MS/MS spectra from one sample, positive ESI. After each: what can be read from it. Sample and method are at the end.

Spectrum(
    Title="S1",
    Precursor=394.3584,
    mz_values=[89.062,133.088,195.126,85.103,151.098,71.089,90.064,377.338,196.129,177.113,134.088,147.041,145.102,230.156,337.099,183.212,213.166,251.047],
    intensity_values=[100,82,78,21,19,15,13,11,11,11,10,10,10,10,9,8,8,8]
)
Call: Small ions: 145.102 C11H13+, 85.103 C6H13+. Retention 7.5 min.

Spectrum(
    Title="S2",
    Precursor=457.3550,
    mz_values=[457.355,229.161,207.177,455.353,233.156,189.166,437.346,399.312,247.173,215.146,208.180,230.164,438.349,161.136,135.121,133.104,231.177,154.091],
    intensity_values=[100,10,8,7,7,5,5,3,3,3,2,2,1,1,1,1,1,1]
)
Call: Neutral losses: HF to 437.346. Retention 7.6 min.

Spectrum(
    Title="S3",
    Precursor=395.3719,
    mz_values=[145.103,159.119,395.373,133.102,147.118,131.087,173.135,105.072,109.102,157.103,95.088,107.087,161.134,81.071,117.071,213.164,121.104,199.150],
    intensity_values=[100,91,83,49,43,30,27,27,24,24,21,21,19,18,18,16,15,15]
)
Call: Small ions: 147.118 C11H15+, 133.102 C10H13+, 117.071 C9H9+, 109.102 C8H13+, 107.087 C8H11+, 81.071 C6H9+. Retention 7.8 min.

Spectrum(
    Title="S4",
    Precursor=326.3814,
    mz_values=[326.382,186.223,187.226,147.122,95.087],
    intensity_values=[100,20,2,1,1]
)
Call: Likely Didecyl-dimethylammonium, CCCCCCCCCC[N+](C)(C)CCCCCCCCCC or a close isomer (C22H48N, [M]+). Likely class: Organonitrogen compounds. Retention 7.9 min.
Structure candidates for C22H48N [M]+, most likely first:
Didecyl-dimethylammonium, CCCCCCCCCC[N+](C)(C)CCCCCCCCCC (0.71)
other (0.29)
Peaks:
326.382 precursor
186.223 C12H28N+

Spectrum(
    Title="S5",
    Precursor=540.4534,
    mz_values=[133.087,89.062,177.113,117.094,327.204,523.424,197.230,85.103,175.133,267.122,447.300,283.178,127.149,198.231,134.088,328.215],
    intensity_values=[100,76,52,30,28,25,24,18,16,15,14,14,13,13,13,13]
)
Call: [M+NH4]+ of C28H58O8; a weak lead is CCCCCCCCCCCCCCOCCOCCOCCOCCOCCOCCOCCO or something close to it. A better scan would help confirm this. Retention 7.9 min.
Structure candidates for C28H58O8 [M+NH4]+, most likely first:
CCCCCCCCCCCCCCOCCOCCOCCOCCOCCOCCOCCO (0.59)
other (0.41)
Peaks:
523.424 C28H59O8+ (NH3 lost)
327.204 C14H31O8+
175.133 C9H19O3+
127.149 C9H19+
85.103 C6H13+

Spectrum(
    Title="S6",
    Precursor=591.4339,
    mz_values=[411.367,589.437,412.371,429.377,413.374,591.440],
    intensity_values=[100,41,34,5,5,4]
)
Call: Best ion formula, uncertain: C35H59O7+. A better scan would help confirm this. Retention 8.0 min.
Structure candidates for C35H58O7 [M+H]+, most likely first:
CCC(CCC(C)C1CCC2C3C(=O)C=C4CC(OC5OC(CO)C(O)C(O)C5O)CCC4(C)C3CCC12C)C(C)C (0.16)
other (0.84)
Peaks:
429.377 C29H49O2+
411.367 C29H47O+

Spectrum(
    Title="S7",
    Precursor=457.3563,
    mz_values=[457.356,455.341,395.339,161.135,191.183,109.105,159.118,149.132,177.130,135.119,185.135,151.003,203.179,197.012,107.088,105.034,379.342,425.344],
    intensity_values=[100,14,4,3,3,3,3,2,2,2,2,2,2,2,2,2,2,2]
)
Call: Small ions: 159.118 C12H15+. Retention 8.0 min.

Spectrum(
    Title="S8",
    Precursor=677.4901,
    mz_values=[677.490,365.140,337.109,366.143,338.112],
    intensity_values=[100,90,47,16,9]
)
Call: Best ion formula, uncertain: C34H70NaO11+. This ion alone may not settle the call. Retention 8.0 min.

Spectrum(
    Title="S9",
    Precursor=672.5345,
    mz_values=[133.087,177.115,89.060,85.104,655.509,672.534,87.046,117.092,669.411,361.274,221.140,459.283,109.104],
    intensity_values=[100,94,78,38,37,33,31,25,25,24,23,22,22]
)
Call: Best ion formula, uncertain: C34H74NO11+. A better scan would help confirm this. Retention 8.1 min.
Peaks:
672.534 precursor
459.283 C20H43O11+
361.274 C23H37O3+
221.140 C10H21O5+
133.087 C6H13O3+
117.092 C6H13O2+
89.060 C4H9O2+

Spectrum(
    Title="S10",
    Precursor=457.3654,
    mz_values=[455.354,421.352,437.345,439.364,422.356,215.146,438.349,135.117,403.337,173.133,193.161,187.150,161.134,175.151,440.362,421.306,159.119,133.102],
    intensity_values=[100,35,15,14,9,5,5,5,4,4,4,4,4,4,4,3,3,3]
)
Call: Tentative formulas, best first: C30H49O3+ (score 0.13, explains 73%). Retention 8.1 min.

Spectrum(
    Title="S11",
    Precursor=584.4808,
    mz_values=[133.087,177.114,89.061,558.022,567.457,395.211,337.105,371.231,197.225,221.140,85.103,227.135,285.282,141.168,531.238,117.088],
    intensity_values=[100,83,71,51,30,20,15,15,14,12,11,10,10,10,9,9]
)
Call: Best ion formula, uncertain: C30H66NO9+. A better scan would help confirm this. Retention 8.1 min.
Structure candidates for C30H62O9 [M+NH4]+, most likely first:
CCCCCCCCCCCCCCOCCOCCOCCOCCOCCOCCOCCOCCO (0.31)
other (0.69)
Peaks:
371.231 C16H35O9+
285.282 C18H37O2+
221.140 C10H21O5+
177.114 C8H17O4+
133.087 C6H13O3+
89.061 C4H9O2+
85.103 C6H13+

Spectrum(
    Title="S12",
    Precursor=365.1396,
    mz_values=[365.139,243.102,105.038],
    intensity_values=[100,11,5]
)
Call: Best ion formula, uncertain: C20H22NaO5+. Retention 8.1 min.
Structure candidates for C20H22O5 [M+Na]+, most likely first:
Di(propylene glycol) dibenzoate, CC(COCC(C)OC(=O)c1ccccc1)OC(=O)c1ccccc1 (0.29)
2-(2-benzoyloxypropoxy)propyl benzoate, CC(COC(=O)c1ccccc1)OCC(C)OC(=O)c1ccccc1 (0.09)
3-(3-benzoyloxypropoxy)propyl benzoate, O=C(OCCCOCCCOC(=O)c1ccccc1)c1ccccc1 (0.06)
[2-(benzoyloxymethyl)-2-(hydroxymethyl)butyl] benzoate, CCC(CO)(COC(=O)c1ccccc1)COC(=O)c1ccccc1 (0.05)
other (0.51)

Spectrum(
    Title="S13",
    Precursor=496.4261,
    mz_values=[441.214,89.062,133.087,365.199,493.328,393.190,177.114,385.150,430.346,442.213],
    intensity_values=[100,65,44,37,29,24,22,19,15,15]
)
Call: Best ion formula, uncertain: C26H58NO7+. A better scan would help confirm this. Much of the strong signal is not assigned to this ion. Retention 8.1 min.

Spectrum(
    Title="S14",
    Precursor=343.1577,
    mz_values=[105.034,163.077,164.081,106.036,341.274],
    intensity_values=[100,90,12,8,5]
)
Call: Tentatively Di(propylene glycol) dibenzoate, CC(COCC(C)OC(=O)c1ccccc1)OC(=O)c1ccccc1 (C20H22O5, [M+H]+). Likely class: Benzene and substituted derivatives. Retention 8.2 min.
Structure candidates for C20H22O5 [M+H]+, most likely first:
Di(propylene glycol) dibenzoate, CC(COCC(C)OC(=O)c1ccccc1)OC(=O)c1ccccc1 (0.61)
2-(2-benzoyloxypropoxy)propyl benzoate, CC(COC(=O)c1ccccc1)OCC(C)OC(=O)c1ccccc1 (0.11)
3-(3-benzoyloxypropoxy)propyl benzoate, O=C(OCCCOCCCOC(=O)c1ccccc1)c1ccccc1 (0.10)
2-(1-benzoyloxypropan-2-yloxy)propyl benzoate, CC(COC(=O)c1ccccc1)OC(C)COC(=O)c1ccccc1 (0.09)
other (0.09)
Peaks:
163.077 C10H11O2+
105.034 C7H5O+

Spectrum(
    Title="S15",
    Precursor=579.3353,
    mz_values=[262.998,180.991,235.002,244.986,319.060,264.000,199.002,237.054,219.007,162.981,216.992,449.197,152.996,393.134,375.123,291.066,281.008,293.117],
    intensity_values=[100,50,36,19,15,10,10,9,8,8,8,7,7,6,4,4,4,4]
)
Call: Best ion formula, uncertain: C28H52O10P+. A better scan would help confirm this. Retention 8.2 min.

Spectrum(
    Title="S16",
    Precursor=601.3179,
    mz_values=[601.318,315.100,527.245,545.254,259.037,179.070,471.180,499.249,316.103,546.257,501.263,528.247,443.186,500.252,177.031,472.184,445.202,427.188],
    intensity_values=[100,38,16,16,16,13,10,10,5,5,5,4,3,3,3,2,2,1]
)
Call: C28H51NaO10P+; most likely C28H51O10P as [M+Na]+. No structure assigned. A better scan would help confirm this. Retention 8.3 min.
Peaks:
601.318 precursor
545.254 C24H43NaO10P+ (C4H8 lost)
527.245 C24H41NaO9P+ (C4H10O lost)
471.180 C20H33NaO9P+
443.186 C19H33NaO8P+

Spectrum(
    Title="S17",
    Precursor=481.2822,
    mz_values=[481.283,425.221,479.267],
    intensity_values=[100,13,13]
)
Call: Best ion formula, uncertain: C32H37N2O2+. A better scan would help confirm this. Retention 8.3 min.
Structure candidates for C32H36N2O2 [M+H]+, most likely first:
4-[4-(4-butoxyanilino)phenyl]-N-(4-butoxyphenyl)aniline, CCCCOc1ccc(Nc2ccc(-c3ccc(Nc4ccc(OCCCC)cc4)cc3)cc2)cc1 (0.06)
CCCCn1c2cc3c(=O)c4c(C)cc(C)cc4n(CCCC)c3cc2c(=O)c2c(C)cc(C)cc21 (0.05)
2,5,9-tributyl-12H-quinolino[2,3-b]acridine-7,14-dione, CCCCc1ccc2[nH]c3cc4c(=O)c5cc(CCCC)ccc5n(CCCC)c4cc3c(=O)c2c1 (0.03)
other (0.86)
Peaks:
481.283 precursor
425.221 C28H29N2O2+ (C4H8 lost)

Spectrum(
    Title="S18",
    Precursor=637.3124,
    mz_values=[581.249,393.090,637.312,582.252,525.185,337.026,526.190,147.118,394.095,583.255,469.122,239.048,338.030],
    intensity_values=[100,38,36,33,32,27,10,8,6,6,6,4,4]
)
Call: Tentative formulas, best first: C29H49O15+ (score 0.16, explains 90%). Neutral losses: C4H8 to 581.249. Small ions: 147.118 C11H15+. Retention 8.3 min.

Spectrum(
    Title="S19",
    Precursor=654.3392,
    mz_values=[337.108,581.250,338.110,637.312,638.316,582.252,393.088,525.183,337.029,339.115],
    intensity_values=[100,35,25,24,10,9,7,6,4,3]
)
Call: Best ion formula, uncertain: C33H54NO8P2+. Retention 8.3 min.
Structure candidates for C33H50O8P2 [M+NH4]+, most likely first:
CC(C)(C)c1ccc(OP2(=O)OCC3(CO2)COP(=O)(Oc2ccc(C(C)(C)C)cc2C(C)(C)C)OC3)c(C(C)(C)C)c1 (0.44)
other (0.56)
Peaks:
637.312 C33H51O8P2+ (NH3 lost)
581.250 C29H43O8P2+ (C4H11N lost)
525.183 C25H35O8P2+
393.088 C15H23O8P2+

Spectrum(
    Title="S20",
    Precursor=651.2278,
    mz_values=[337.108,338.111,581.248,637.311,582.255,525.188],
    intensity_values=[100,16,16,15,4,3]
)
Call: Best ion formula, uncertain: C36H36NaO10+. Retention 8.3 min.

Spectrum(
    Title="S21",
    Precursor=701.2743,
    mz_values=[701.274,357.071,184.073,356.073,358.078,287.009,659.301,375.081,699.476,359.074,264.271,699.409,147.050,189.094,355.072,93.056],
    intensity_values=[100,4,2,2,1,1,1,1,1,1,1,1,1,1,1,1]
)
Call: Tentative formulas, best first: C42H36F3N4O3+ (score 0.39, explains 83%). Retention 8.4 min.

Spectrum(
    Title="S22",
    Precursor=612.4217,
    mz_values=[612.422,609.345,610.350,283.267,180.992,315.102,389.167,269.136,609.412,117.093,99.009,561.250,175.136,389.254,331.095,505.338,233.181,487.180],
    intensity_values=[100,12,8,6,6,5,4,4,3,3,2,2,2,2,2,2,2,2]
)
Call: Small ions: 117.093 C6H13O2+, 99.009 C4H3O3+. Retention 8.4 min.

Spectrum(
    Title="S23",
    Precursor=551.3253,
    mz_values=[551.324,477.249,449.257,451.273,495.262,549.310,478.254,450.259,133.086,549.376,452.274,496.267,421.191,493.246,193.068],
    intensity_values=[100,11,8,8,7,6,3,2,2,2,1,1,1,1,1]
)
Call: Tentative formulas, best first: C30H47O9+ (score 0.14, explains 86%). Neutral losses: C4H8 to 495.262. Retention 8.4 min.

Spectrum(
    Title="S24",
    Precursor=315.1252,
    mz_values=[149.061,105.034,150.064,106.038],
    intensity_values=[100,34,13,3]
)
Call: Likely Diethylene glycol dibenzoate, O=C(OCCOCCOC(=O)c1ccccc1)c1ccccc1 or a close isomer (C18H18O5, [M+H]+). Retention 8.5 min.
Structure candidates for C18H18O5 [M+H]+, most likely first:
Diethylene glycol dibenzoate, O=C(OCCOCCOC(=O)c1ccccc1)c1ccccc1 (0.42)
other (0.58)
Peaks:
149.061 C9H9O2+
105.034 C7H5O+

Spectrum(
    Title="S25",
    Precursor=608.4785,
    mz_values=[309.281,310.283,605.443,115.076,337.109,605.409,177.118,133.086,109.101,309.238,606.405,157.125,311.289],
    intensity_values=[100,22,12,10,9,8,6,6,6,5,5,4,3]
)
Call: C32H66NO9+; most likely C32H62O9 as [M+NH4]+. No structure assigned. Likely class: Fatty Acyls. A better scan would help confirm this. Retention 8.5 min.
Structure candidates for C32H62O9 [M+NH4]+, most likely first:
CCCCCCCCC=CCCCCCCCC(=O)OCCOCCOCCOCCOCCOCCOCCO (in silico) (0.15)
other (0.85)
Peaks:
309.281 C20H37O2+
115.076 C6H11O2+
109.101 C8H13+

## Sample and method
Organism or sample type: Homo sapiens
MS platform: maXis
Preparation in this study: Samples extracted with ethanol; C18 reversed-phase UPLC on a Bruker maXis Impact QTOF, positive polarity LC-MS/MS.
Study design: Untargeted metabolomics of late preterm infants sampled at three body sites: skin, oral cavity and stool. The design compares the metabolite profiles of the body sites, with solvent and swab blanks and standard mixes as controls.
Clinical group: healthy late preterm infant
Method: C18 RP-UPLC maXis Impact positive mode
Material: feces
Keywords: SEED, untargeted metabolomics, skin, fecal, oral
